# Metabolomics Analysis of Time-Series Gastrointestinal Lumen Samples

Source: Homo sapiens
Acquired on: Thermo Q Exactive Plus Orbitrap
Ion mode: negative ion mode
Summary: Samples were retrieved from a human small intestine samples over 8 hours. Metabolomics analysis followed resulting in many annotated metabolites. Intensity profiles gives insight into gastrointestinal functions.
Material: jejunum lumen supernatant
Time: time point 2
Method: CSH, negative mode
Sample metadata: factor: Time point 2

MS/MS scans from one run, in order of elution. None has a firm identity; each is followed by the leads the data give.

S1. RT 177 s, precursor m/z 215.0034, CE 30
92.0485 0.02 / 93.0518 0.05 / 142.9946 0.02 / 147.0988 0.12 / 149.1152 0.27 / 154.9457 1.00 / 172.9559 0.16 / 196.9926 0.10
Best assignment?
Candidate ion formulas, none certain: C10H9Cl2O-, score 0.79. The first would be C10H10Cl2O as [M-H]-. Assuming C10H9Cl2O-: main product ions: 196.9926 C10H7Cl2-, 172.9559 C7H3Cl2O-. The spectrum may be mixed.

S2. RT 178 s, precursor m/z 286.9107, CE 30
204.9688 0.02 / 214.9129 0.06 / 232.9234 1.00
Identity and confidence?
Likely metal adduct ion. (p = 0.62)

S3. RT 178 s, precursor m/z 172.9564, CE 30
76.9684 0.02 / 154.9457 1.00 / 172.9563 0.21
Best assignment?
Best ion formula, uncertain: C7H3Cl2O-. Possibly formed in the source. (p = 0.83)

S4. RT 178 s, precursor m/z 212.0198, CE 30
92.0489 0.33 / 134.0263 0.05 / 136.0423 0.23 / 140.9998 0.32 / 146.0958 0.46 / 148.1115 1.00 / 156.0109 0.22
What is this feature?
Unknown. The spectrum may be mixed.

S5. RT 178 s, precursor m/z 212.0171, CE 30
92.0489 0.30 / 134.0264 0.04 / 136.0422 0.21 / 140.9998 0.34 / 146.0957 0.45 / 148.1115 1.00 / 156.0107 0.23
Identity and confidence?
No annotation. The spectrum may be mixed.

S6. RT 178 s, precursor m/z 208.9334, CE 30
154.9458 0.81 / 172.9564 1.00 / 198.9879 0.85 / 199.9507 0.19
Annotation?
Likely inorganic or metal-containing ion. (p = 0.80)

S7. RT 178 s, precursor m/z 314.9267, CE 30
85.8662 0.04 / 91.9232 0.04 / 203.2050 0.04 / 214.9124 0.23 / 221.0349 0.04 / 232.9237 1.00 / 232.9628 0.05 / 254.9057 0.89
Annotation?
Likely inorganic or metal-containing ion. (p = 0.80)

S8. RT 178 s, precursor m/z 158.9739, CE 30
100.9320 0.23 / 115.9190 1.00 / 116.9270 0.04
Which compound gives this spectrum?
Likely inorganic or metal-containing ion. (p = 0.80)

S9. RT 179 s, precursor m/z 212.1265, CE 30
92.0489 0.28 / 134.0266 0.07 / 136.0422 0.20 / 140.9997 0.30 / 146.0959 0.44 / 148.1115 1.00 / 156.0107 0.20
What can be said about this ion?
No annotation. The spectrum may be mixed.

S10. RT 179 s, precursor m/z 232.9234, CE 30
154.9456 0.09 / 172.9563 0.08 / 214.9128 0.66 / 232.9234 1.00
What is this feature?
Likely inorganic or metal-containing ion. (p = 0.80)

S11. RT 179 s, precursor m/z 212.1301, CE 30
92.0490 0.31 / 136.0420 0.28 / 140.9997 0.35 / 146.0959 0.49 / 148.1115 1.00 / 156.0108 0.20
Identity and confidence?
Mass differences fit CH2O2 + H2O to 148.1115. The spectrum may be mixed.

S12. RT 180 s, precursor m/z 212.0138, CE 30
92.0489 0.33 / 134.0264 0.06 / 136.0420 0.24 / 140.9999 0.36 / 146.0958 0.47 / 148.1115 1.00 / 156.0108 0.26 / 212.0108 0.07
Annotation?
No confident match or formula. The spectrum may be mixed.

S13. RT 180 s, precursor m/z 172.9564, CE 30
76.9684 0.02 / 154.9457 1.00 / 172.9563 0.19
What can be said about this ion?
Best ion formula, uncertain: C7H3Cl2O-. Possibly formed in the source. (p = 0.83)

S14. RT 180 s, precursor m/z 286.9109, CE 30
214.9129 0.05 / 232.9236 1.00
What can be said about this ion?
Candidate ion formulas, none certain: C10H5BrClO3-, score 0.14.

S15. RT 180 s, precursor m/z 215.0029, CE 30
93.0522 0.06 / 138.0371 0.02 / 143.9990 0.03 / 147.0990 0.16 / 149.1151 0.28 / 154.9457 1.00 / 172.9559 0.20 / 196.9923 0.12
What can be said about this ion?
Candidate ion formulas, none certain: C10H9Cl2O-, score 0.56. The first would be C10H10Cl2O as [M-H]-. Assuming C10H9Cl2O-: fragment formulas: 196.9923 C10H7Cl2-, 172.9559 C7H3Cl2O-. The spectrum may be mixed.
